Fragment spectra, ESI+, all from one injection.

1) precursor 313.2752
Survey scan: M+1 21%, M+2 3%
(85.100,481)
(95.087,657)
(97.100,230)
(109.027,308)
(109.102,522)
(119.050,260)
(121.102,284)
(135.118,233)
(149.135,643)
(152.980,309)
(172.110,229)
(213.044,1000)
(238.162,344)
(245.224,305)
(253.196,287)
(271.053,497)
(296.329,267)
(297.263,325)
Ion formula probably C19H37O3+. Much of the strong signal is not assigned to this ion. Retention time: 710 s.

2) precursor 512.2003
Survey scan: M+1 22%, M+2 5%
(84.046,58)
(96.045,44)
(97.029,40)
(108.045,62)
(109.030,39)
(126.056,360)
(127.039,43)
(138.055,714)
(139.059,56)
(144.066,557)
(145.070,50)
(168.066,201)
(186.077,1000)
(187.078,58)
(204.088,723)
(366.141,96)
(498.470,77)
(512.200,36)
[M+H-H2O]+ of C20H35NO15; probably Glycan Le-A Trisaccharide, CC(=O)NC1C(O)OC(CO)C(OC2OC(C)C(O)C(O)C2O)C1OC1OC(CO)C(O)C(O)C1O or a near isomer. Class: Organooxygen compounds. Retention time: 710 s.
Peak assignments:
  84.046 C4H6NO+
  96.045 C5H6NO+
  108.045 C6H6NO+
  126.056 C6H8NO2+
  127.039 C6H7O3+
  138.055 C7H8NO2+
  144.066 C6H10NO3+
  168.066 C8H10NO3+
  186.077 C8H12NO4+
  204.088 C8H14NO5+
  366.141 C14H24NO10+ (loss of C6H10O4)
  512.200 precursor

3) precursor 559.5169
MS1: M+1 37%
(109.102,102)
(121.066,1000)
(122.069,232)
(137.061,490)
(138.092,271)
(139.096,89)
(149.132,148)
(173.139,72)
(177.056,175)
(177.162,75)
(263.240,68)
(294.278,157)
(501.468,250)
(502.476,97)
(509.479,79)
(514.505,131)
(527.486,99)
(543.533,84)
Fragments with one fitting formula: 173.139 C7H17N4O+, 138.092 C8H12NO+, 121.066 C8H9O+, 109.102 C8H13+. Retention time: 710 s.

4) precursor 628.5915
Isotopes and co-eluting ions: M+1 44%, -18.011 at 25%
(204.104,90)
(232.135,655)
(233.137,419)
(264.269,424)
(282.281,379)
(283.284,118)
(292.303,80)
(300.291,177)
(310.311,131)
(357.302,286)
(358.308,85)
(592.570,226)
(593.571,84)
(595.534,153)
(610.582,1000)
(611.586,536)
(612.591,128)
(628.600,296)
Likely the lipid Cer 38:0;O4 (C38H77NO5, [M+H]+). Retention time: 710 s.
Peak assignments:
  264.269 C18H34N+
  282.281 C18H36NO+
  292.303 C20H38N+
  300.291 C18H38NO2+
  310.311 C20H40NO+
  357.302 C21H41O4+
  592.570 C38H74NO3+ (loss of 2 H2O)
  610.582 C38H76NO4+ (loss of H2O)

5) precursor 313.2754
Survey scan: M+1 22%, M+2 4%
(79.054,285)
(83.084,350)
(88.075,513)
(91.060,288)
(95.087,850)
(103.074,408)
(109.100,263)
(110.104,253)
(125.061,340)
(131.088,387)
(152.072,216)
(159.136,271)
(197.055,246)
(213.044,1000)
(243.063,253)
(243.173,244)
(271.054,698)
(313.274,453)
Ion formula probably C19H37O3+. Much of the strong signal is not assigned to this ion. Retention time: 712 s.

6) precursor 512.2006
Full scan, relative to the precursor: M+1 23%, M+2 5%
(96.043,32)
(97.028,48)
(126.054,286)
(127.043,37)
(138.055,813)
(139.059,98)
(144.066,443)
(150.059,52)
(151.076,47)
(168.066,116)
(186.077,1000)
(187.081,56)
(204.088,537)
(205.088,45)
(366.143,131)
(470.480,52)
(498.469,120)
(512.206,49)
[M+H-H2O]+ of C20H35NO15; probably Glycan Le-A Trisaccharide, CC(=O)NC1C(O)OC(CO)C(OC2OC(C)C(O)C(O)C2O)C1OC1OC(CO)C(O)C(O)C1O or a near isomer. Class: Organooxygen compounds. Retention time: 712 s.
Peak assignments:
  97.028 C5H5O2+
  126.054 C6H8NO2+
  138.055 C7H8NO2+
  144.066 C6H10NO3+
  151.076 C9H11O2+
  168.066 C8H10NO3+
  186.077 C8H12NO4+
  204.088 C8H14NO5+

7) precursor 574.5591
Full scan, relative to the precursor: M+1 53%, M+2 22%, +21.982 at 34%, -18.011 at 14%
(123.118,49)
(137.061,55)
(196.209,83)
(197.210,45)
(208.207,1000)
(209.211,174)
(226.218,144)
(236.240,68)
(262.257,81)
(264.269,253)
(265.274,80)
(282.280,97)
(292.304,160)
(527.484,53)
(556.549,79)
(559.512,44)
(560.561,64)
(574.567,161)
Ranked ion formulas (unconfirmed): C38H72NO2+, score 0.92. Under C38H72NO2+: fragment formulas: 556.549 C38H70NO+, 282.280 C18H36NO+, 264.269 C18H34N+, 226.218 C14H28NO+, 208.207 C14H26N+, 123.118 C9H15+. Retention time: 712 s.

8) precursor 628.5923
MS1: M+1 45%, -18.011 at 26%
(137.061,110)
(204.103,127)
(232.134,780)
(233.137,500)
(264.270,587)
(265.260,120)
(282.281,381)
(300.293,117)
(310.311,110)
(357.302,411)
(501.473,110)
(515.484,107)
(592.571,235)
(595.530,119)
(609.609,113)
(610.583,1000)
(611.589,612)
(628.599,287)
The ion is C38H78NO5+. Retention time: 712 s.

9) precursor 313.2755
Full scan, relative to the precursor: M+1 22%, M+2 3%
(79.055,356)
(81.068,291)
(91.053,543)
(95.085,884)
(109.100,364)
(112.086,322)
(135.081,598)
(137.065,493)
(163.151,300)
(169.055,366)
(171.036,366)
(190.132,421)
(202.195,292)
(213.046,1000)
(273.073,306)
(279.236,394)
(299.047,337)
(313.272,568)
Fragments with one fitting formula: 95.085 C7H11+, 79.055 C6H7+. Retention time: 713 s.

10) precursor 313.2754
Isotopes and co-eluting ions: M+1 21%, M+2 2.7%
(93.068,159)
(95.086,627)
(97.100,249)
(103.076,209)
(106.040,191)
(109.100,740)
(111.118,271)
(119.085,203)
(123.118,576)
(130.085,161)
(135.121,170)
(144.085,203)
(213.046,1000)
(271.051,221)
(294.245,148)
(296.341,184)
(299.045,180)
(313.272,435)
Ion formula probably C19H37O3+. Retention time: 715 s.

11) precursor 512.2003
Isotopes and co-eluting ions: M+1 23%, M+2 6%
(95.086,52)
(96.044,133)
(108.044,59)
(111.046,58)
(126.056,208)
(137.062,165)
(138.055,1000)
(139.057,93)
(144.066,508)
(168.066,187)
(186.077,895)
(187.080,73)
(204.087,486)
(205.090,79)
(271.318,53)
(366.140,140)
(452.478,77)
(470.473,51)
[M+H-H2O]+ of C20H35NO15; probably Glycan Le-A Trisaccharide, CC(=O)NC1C(O)OC(CO)C(OC2OC(C)C(O)C(O)C2O)C1OC1OC(CO)C(O)C(O)C1O or a near isomer. Class: Organooxygen compounds. Retention time: 715 s.
Peak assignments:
  95.086 C7H11+
  96.044 C5H6NO+
  111.046 C6H7O2+
  126.056 C6H8NO2+
  138.055 C7H8NO2+
  144.066 C6H10NO3+
  168.066 C8H10NO3+
  186.077 C8H12NO4+
  204.087 C8H14NO5+
  366.140 C14H24NO10+ (loss of C6H10O4)

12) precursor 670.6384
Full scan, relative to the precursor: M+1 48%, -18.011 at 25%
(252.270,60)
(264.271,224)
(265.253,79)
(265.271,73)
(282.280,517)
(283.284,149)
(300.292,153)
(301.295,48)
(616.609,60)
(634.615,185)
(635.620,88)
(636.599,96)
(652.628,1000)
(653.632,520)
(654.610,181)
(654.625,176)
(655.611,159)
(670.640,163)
Ion C41H84NO5+, likely [M+H]+ of C41H83NO5; structure open. Retention time: 715 s.
Peak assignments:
  252.270 C17H34N+
  264.271 C18H34N+
  265.253 C18H33O+
  282.280 C18H36NO+
  300.292 C18H38NO2+
  616.609 C41H78NO2+ (loss of 3 H2O)
  634.615 C41H80NO3+ (loss of 2 H2O)
  652.628 C41H82NO4+ (loss of H2O)
  670.640 precursor

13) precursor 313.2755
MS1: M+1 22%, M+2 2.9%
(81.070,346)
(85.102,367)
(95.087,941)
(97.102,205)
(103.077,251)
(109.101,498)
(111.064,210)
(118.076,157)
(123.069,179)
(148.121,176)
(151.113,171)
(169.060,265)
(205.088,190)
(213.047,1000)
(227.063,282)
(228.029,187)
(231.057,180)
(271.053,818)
Ion formula probably C19H37O3+. Much of the strong signal is not assigned to this ion. Retention time: 716 s.

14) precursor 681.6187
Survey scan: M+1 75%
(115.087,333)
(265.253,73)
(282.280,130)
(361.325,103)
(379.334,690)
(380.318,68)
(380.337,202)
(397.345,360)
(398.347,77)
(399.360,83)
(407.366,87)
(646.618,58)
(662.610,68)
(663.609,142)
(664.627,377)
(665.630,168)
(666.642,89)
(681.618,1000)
Tentatively CCCCCCCCCCCCCCCCCC(=O)OC(CCCCCCCCCCCCCCC)CC(=O)NC(CCCN)C(=O)O or a related isomer (C41H80N2O5, [M+H]+). Retention time: 717 s.
Possible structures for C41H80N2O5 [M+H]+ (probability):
  CCCCCCCCCCCCCCCCCC(=O)OC(CCCCCCCCCCCCCCC)CC(=O)NC(CCCN)C(=O)O 18%
  CCCCCCCCCCCCCCCCCC(=O)OC(CCCCCCCCC)CCCCCCCC(=O)NC(CCCN)C(=O)O 6%
  not listed 76%
Peak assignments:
  115.087 C5H11N2O+
  265.253 C18H33O+
  282.280 C18H36NO+
  361.325 C23H41N2O+
  379.334 C23H43N2O2+
  380.318 C23H42NO3+
  397.345 C23H45N2O3+
  399.360 C23H47N2O3+
  407.366 C25H47N2O2+
  663.609 C41H79N2O4+ (loss of H2O)
  681.618 precursor

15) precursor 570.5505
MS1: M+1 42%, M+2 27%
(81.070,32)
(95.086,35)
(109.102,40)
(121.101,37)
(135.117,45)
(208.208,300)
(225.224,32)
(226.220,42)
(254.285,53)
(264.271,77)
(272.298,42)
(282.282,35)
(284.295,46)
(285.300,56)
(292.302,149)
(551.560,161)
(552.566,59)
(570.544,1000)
Fragments with one fitting formula: 135.117 C10H15+, 121.101 C9H13+, 109.102 C8H13+, 95.086 C7H11+, 81.070 C6H9+. Retention time: 717 s.

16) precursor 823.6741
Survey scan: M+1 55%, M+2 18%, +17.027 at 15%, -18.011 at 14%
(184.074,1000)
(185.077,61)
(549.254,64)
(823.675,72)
Ion C48H92N2O6P+, likely [M+H]+ of C48H91N2O6P; structure open. Retention time: 717 s.
Peak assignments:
  184.074 C5H15NO4P+
  823.675 precursor

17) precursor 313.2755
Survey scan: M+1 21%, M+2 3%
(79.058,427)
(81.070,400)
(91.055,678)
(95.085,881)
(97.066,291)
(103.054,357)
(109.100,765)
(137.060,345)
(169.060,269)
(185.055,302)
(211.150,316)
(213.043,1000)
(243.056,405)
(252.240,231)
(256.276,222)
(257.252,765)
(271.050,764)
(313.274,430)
Ion formula probably C19H37O3+. Much of the strong signal is not assigned to this ion. Retention time: 718 s.

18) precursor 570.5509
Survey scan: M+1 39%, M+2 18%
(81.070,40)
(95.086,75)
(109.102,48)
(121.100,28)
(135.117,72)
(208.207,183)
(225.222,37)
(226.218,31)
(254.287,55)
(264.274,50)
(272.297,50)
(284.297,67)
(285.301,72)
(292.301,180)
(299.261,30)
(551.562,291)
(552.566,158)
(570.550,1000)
Fragments with one fitting formula: 135.117 C10H15+, 109.102 C8H13+, 95.086 C7H11+, 81.070 C6H9+. Retention time: 718 s.

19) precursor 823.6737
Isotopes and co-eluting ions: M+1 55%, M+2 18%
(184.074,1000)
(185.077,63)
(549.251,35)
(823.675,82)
Ion C48H92N2O6P+, likely [M+H]+ of C48H91N2O6P; structure open. Retention time: 719 s.
Peak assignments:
  184.074 C5H15NO4P+
  823.675 precursor

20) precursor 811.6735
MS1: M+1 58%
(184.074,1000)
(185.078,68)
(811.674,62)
Likely the lipid SM 42:3;O2 (C47H91N2O6P, [M+H]+). Retention time: 720 s.
Peak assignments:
  184.074 C5H15NO4P+
  811.674 precursor

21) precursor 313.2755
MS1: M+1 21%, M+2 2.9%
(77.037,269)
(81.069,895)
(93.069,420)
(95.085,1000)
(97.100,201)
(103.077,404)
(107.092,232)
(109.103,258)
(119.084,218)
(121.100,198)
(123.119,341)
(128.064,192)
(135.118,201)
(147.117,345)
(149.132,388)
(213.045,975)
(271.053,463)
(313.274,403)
Ion formula probably C19H37O3+. This scan alone may not settle the call. Much of the strong signal is not assigned to this ion. Retention time: 720 s.

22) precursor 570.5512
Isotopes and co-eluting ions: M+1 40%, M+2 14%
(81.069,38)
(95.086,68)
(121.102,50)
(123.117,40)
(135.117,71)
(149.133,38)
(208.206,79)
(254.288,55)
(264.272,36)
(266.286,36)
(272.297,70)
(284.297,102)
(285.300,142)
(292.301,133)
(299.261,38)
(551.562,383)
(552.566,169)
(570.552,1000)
Fragments with one fitting formula: 149.133 C11H17+, 123.117 C9H15+, 121.102 C9H13+, 95.086 C7H11+. Retention time: 720 s.

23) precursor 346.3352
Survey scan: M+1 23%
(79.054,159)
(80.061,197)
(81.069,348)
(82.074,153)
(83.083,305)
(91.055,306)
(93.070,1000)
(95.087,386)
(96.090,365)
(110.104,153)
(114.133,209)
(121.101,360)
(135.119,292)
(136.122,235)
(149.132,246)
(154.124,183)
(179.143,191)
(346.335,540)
Fragments with one fitting formula: 121.101 C9H13+, 93.070 C7H9+, 91.055 C7H7+, 79.054 C6H7+. Possible markers: 91.055 (benzyl or tropylium). Retention time: 720 s.

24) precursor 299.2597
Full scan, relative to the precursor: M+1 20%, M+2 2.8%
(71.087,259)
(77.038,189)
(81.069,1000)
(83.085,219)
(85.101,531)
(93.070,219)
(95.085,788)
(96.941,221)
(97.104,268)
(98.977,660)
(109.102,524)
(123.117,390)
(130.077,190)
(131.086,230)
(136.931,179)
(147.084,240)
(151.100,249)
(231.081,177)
Ion formula probably C18H35O3+. Retention time: 720 s.
Peak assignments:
  71.087 C5H11+
  77.038 C6H5+
  81.069 C6H9+
  83.085 C6H11+
  85.101 C6H13+
  93.070 C7H9+
  95.085 C7H11+
  109.102 C8H13+ (loss of C10H22O3)
  123.117 C9H15+ (loss of C9H20O3)
  131.086 C10H11+ (loss of C8H24O3)

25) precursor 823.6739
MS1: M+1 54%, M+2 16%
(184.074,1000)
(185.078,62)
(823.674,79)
Ion C48H92N2O6P+, likely [M+H]+ of C48H91N2O6P; structure open. This scan alone may not settle the call. Retention time: 720 s.
Peak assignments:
  184.074 C5H15NO4P+
  823.674 precursor
